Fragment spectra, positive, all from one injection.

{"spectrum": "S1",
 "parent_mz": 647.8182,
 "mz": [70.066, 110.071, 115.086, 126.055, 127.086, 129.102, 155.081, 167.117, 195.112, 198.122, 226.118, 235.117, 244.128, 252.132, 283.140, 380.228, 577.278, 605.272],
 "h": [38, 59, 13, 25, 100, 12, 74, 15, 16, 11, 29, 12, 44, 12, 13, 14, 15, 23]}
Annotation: Low-mass fragments fit 70.066 C4H8N+. Possible markers: 70.066 (proline immonium). Formula: undetermined. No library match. It comes off at 161 s.

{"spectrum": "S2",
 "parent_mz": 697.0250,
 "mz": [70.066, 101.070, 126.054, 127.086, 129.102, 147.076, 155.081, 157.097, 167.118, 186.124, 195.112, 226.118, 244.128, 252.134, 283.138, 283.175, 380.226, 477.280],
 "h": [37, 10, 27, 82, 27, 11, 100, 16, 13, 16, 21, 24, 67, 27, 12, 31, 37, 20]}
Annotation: Low-mass fragments fit 101.070 C4H9N2O+, 70.066 C4H8N+. Possible markers: 70.066 (proline immonium). Formula: undetermined. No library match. It comes off at 163 s.

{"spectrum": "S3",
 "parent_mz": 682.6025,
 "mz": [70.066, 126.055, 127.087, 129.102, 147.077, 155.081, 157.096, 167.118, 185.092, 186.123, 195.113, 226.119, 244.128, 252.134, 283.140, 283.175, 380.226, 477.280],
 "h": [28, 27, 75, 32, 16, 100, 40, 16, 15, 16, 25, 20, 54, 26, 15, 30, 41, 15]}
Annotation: Low-mass fragments fit 147.077 C5H11N2O3+, 70.066 C4H8N+. Possible markers: 70.066 (proline immonium). Formula: undetermined. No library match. It comes off at 164 s.

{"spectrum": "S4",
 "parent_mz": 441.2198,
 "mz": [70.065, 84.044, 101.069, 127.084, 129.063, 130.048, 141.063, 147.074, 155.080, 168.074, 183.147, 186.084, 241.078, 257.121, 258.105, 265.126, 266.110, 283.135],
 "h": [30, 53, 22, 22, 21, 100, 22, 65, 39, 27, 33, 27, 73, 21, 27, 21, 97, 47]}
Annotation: Low-mass fragments fit 70.065 C4H8N+. Possible markers: 70.065 (proline immonium). Formula: undetermined. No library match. It comes off at 169 s.

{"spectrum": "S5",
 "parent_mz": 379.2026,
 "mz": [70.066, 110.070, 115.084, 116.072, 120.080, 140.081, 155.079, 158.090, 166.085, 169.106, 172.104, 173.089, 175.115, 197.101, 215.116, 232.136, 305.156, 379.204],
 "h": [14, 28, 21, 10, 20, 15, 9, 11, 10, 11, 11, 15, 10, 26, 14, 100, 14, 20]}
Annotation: Low-mass fragments fit 116.072 C5H10NO2+, 70.066 C4H8N+. Formula: undetermined. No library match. It comes off at 169 s.

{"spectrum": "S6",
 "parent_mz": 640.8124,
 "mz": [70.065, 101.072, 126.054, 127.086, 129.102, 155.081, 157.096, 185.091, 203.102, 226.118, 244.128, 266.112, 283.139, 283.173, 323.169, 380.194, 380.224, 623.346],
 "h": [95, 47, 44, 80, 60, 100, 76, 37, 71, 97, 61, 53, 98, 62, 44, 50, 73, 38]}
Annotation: Low-mass fragments fit 101.072 C4H9N2O+, 70.065 C4H8N+. Possible markers: 70.065 (proline immonium). Formula: undetermined. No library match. It comes off at 174 s.

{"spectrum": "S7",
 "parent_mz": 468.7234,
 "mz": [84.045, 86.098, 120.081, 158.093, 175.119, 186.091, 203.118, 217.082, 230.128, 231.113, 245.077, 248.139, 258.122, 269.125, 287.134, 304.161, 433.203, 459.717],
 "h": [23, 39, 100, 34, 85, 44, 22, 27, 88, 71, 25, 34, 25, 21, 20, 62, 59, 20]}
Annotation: Low-mass fragments fit 86.098 C5H12N+, 84.045 C4H6NO+. Possible markers: 86.098 (leucine or isoleucine immonium), 84.045 (glutamate or glutamine fragment). Formula: undetermined. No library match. It comes off at 175 s.

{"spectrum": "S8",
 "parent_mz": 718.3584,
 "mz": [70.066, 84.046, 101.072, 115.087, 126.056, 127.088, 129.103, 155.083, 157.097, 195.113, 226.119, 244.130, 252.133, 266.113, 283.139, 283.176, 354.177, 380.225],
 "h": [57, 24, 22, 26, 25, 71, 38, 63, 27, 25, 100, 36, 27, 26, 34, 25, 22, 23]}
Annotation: Low-mass fragments fit 115.087 C5H11N2O+, 101.072 C4H9N2O+, 84.046 C4H6NO+, 70.066 C4H8N+. Possible markers: 84.046 (glutamate or glutamine fragment), 70.066 (proline immonium). Formula: undetermined. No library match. It comes off at 178 s.

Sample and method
Organism or sample type: Homo sapiens
Acquired on: maXis
Treatment: before tooth brushing
Extract: methanol
Material: saliva
Time: time point 1
Project: SEED - Saliva Metabolomics
Tags: SEED, Saliva
